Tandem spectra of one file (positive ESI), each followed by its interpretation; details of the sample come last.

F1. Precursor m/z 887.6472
[88.113,49] [575.502,504] [C37H67O4+] [576.506,1000] [C39H69K+•] [600.508,41] [602.524,52] [870.727,283]
Best ion formula, uncertain: C55H92KO6+. Retention 580 s.

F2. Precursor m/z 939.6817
[88.113,168] [89.116,20] [578.520,10] [597.483,22] [599.497,18] [C41H68K+] [604.534,13] [618.511,12] [624.500,26] [C43H69K+•] [625.513,10] [C43H70K+] [626.521,38] [C43H71K+•] [627.529,29] [C43H72K+] [628.541,76] [C41H72O4+•] [630.541,12] [639.510,10] [C40H72KO3+] [659.411,12] [C40H60KO5+] [823.665,18] [C56H87O4+ (C3H9KO2 lost)] [873.667,10] [873.698,13] [C57H93O6+ (C2H3K lost)] [877.726,12] [922.722,12] [922.760,31] [939.679,1000] [precursor]
Best ion formula, uncertain: C59H96KO6+. This ion alone may not settle the call. Retention 591 s.

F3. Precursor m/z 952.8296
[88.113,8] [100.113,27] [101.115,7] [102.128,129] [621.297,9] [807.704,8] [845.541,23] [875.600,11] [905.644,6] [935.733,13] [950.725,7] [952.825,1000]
By mass alone: 102.128 C6H16N+, 100.113 C6H14N+. Retention 591 s.

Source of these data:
Sample origin: Homo sapiens
Method: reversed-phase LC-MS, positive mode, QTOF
Material: plasma
Clinical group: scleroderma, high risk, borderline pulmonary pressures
Treatment: rest
Study: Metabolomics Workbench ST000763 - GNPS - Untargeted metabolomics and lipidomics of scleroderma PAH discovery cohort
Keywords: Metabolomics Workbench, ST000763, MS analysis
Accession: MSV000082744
